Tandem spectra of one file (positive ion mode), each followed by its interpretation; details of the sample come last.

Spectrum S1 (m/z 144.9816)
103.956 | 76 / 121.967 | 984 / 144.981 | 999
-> Tentative composition C2H7ClO3P+. A better scan would help confirm this. Retention 4.4 min.

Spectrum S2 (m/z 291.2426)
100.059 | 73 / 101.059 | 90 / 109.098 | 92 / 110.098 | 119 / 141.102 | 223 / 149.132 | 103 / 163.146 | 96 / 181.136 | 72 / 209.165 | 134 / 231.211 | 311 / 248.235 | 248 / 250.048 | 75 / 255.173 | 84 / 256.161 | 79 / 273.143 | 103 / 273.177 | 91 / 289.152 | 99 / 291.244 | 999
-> Tentative composition C18H31N2O+. Retention 4.4 min.

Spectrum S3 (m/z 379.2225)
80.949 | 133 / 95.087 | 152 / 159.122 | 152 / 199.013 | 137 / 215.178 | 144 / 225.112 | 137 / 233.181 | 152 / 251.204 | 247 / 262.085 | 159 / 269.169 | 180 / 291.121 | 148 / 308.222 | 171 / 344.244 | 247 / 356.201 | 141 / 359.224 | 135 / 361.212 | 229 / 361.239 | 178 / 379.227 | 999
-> Neutral losses: H2O to 361.212. Fragments with one fitting formula: 95.087 C7H11+. No confident formula. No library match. Retention 4.4 min.

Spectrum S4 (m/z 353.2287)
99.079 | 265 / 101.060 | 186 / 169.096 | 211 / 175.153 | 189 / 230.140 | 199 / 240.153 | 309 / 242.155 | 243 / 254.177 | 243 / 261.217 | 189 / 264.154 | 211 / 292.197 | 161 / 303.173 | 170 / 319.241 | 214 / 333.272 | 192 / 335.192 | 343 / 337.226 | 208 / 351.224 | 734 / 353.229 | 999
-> Tentative composition C20H33O5+. A better scan would help confirm this. Some main peaks are unassigned, so the spectrum may be mixed. Retention 4.4 min.

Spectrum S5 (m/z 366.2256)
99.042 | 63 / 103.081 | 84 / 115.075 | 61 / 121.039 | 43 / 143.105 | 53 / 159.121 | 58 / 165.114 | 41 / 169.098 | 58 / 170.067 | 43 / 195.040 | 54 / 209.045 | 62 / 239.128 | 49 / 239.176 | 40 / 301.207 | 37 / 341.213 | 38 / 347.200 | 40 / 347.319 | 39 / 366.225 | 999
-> Ion formula C18H33NNaO5+; adduct and structure open. This ion alone may not settle the call. Retention 4.3 min.

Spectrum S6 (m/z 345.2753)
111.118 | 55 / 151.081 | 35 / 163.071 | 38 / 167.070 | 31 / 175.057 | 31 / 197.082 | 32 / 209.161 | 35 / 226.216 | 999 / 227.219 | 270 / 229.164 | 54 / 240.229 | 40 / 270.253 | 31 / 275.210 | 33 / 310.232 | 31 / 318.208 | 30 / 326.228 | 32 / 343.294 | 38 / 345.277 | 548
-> Tentatively CCCCCCCCCCCC(=O)NCCN(CCO)CC(=O)O or a related isomer (C18H36N2O4, [M+H]+). A better scan would help confirm this. Retention 4.5 min.
Possible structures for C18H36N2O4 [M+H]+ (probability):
  CCCCCCCCCCCC(=O)NCCN(CCO)CC(=O)O (0.62)
  other (0.38)
Peaks:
  226.216 C14H28NO+
  345.277 C18H37N2O4+ precursor

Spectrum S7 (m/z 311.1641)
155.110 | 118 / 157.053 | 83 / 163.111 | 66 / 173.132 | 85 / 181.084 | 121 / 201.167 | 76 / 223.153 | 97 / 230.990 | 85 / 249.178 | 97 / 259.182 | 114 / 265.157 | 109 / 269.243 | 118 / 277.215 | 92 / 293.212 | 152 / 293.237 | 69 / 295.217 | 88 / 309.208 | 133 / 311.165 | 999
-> Tentative composition C20H23O3+. Retention 4.5 min.

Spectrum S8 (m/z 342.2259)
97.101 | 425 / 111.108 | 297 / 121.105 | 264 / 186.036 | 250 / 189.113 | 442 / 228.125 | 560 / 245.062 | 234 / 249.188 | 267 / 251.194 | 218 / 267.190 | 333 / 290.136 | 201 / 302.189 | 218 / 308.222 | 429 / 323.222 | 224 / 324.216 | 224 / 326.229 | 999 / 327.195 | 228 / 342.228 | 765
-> Tentative composition C18H32NO5+. A better scan would help confirm this. Some main peaks are unassigned, so the spectrum may be mixed. Retention 4.5 min.

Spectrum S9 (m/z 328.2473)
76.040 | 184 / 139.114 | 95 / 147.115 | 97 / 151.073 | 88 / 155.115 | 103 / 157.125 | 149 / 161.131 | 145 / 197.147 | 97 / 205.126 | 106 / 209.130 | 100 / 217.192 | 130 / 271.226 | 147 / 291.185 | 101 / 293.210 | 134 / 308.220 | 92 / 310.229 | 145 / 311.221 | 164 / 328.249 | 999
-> Ion formula C18H34NO4+; adduct and structure open. A better scan would help confirm this. Retention 4.4 min.

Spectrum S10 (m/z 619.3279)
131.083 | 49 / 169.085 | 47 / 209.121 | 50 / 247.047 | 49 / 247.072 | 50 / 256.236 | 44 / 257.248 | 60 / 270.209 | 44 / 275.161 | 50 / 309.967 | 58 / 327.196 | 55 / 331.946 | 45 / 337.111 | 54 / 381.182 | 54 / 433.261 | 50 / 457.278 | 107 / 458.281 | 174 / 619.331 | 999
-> Tentative composition C28H52NaO13+. This ion alone may not settle the call. Retention 4.5 min.
Peaks:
  169.085 C9H13O3+
  257.248 C16H33O2+
  327.196 C21H27O3+
  433.261 C25H37O6+
  619.331 C28H52NaO13+ precursor

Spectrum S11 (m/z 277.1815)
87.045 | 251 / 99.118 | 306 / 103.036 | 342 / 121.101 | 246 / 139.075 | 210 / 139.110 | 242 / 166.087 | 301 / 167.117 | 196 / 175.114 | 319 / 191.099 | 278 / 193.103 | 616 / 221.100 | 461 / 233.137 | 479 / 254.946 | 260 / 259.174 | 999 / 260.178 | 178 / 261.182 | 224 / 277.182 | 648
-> Ion formula C14H29O3S+; adduct and structure open. A better scan would help confirm this. Retention 4.3 min.

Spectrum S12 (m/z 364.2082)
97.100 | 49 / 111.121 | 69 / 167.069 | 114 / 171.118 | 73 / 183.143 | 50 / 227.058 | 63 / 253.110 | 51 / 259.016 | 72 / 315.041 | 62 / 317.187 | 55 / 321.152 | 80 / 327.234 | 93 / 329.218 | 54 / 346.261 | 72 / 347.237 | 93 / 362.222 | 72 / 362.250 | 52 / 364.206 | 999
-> Ion formula C18H31NNaO5+; adduct and structure open. This ion alone may not settle the call. Retention 4.5 min.

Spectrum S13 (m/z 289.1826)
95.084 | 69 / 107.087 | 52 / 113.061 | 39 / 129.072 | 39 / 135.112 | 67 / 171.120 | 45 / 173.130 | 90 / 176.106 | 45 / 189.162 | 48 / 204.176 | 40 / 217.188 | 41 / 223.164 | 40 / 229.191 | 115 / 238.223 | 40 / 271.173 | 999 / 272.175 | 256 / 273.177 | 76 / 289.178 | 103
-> Tentative composition C15H29O3S+. A better scan would help confirm this. Retention 4.5 min.
Possible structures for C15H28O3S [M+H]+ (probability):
  CCCCCCCC1(O)CC2CCCC(C1)S2(=O)=O (0.13)
  CCCCCCCCC1(O)CC2CCC(C1)S2(=O)=O (0.10)
  CC(C)CSCC(O)C1CCOC2(CCOCC2)C1 (0.03)
  other (0.74)
Peaks:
  95.084 C7H11+
  107.087 C8H11+
  171.120 C10H19S+
  189.162 C14H21+
  271.173 C15H27O2S+

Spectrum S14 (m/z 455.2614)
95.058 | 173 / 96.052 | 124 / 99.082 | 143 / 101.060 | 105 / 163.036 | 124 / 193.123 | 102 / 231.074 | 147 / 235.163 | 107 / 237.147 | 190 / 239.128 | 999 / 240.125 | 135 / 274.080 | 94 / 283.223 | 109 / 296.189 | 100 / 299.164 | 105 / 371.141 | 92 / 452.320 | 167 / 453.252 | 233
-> Ion formula C22H40NaO8+; adduct and structure open. A better scan would help confirm this. Retention 4.3 min.
Peaks:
  101.060 C5H9O2+
  163.036 C7H8NaO3+
  193.123 C12H17O2+
  239.128 C13H19O4+
  283.223 C15H32NaO3+
  299.164 C19H23O3+

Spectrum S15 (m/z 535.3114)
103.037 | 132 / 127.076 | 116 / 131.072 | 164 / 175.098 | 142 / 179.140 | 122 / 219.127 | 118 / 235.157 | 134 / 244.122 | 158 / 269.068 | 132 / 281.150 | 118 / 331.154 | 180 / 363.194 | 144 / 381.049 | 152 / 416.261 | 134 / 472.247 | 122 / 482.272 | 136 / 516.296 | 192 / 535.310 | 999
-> Tentative composition C24H48NaO11+. This ion alone may not settle the call. Retention 4.3 min.

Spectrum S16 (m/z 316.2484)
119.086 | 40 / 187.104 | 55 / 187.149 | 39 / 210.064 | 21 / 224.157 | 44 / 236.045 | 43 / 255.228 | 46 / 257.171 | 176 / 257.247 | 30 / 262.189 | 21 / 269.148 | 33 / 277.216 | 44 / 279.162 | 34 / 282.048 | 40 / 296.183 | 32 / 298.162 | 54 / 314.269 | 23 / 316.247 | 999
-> Tentative composition C17H34NO4+. A better scan would help confirm this. Retention 4.4 min.

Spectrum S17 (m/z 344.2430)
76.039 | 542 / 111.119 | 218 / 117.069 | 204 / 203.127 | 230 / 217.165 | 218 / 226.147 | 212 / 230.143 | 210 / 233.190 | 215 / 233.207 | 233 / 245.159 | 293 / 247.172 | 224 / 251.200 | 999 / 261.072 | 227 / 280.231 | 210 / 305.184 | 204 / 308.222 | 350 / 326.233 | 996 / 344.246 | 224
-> Ion formula C18H34NO5+; adduct and structure open. Some main peaks are unassigned, so the spectrum may be mixed. Retention 4.3 min.

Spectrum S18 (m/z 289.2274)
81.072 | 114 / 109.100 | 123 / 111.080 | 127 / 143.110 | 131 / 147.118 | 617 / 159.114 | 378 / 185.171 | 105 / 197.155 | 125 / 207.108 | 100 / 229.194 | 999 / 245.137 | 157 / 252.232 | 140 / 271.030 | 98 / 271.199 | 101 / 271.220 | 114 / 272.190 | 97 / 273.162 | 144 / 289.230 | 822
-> Fragments with one fitting formula: 147.118 C11H15+. No confident formula. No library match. Retention 4.3 min.

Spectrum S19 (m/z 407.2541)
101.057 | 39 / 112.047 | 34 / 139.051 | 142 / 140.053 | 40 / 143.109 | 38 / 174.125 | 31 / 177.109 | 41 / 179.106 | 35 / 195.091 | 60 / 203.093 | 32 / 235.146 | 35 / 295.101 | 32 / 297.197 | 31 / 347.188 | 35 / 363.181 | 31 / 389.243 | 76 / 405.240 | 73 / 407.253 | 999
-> Neutral losses: H2O to 389.243. No confident formula. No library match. Retention 4.5 min.

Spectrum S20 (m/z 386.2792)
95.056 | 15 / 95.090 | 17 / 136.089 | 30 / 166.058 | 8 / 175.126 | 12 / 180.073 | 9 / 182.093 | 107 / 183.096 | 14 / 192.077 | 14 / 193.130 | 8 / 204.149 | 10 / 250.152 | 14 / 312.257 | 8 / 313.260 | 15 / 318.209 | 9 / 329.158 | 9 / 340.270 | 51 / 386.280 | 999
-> Tentative composition C23H36N3O2+. A better scan would help confirm this. Retention 4.4 min.
Peaks:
  182.093 C8H12N3O2+
  192.077 C9H10N3O2+
  204.149 C12H18N3+
  386.280 C23H36N3O2+ precursor

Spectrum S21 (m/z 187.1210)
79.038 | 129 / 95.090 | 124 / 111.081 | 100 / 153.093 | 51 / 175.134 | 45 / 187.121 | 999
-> Ion formula C10H16N2Na+; adduct and structure open. This ion alone may not settle the call. Retention 4.3 min.

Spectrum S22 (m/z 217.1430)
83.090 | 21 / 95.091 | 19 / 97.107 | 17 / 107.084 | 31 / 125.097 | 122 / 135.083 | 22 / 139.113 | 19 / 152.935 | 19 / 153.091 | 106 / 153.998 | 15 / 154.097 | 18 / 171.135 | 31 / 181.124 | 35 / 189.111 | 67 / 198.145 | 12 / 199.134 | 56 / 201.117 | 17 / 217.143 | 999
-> C11H21O4+; most likely C11H20O4 as [M+H]+. No structure assigned. A better scan would help confirm this. Retention 4.3 min.
Possible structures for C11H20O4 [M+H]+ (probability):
  azelaic acid monoethyl ester, CCOC(=O)CCCCCCCC(=O)O (0.36)
  other (0.64)
Peaks:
  107.084 C8H11+
  125.097 C8H13O+
  153.091 C9H13O2+
  189.111 C9H17O4+
  199.134 C11H19O3+
  217.143 C11H21O4+ precursor

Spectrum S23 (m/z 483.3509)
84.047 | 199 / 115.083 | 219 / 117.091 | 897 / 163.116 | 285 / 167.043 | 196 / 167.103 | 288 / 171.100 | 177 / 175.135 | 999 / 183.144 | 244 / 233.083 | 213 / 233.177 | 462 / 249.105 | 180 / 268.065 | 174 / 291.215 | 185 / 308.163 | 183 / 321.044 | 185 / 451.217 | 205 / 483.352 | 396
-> Ion formula C24H51O9+; adduct and structure open. A better scan would help confirm this. Some main peaks are unassigned, so the spectrum may be mixed. Retention 4.4 min.

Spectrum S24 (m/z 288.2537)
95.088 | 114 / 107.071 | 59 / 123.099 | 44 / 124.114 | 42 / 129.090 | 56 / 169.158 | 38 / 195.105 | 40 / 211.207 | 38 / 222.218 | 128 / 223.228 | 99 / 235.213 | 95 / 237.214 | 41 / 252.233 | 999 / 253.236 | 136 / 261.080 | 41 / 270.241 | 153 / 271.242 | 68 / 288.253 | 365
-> C16H34NO3+; most likely C16H33NO3 as [M+H]+. No structure assigned. A better scan would help confirm this. Retention 4.3 min.
Peaks:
  107.071 C4H11O3+
  129.090 C7H13O2+
  252.233 C16H30NO+
  270.241 C16H32NO2+
  288.253 C16H34NO3+ precursor

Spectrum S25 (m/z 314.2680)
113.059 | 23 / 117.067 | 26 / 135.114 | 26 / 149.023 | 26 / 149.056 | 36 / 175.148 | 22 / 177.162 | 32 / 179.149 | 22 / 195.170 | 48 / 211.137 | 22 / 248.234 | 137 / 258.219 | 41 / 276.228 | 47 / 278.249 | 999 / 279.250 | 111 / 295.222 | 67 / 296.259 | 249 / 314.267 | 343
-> Ion formula C18H36NO3+; adduct and structure open. A better scan would help confirm this. Retention 4.5 min.
Peaks:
  278.249 C18H32NO+
  296.259 C18H34NO2+
  314.267 C18H36NO3+ precursor

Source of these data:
Organism or sample type: Homo sapiens
Acquired on: maXis
Preparation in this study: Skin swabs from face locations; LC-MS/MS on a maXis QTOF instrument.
Sample: time: day 14, 88 hours after use; treatment: Colgate facial cleanser; material: facial skin swab
Study: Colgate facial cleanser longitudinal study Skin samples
Tags: Facial cleanser, skin, temporal
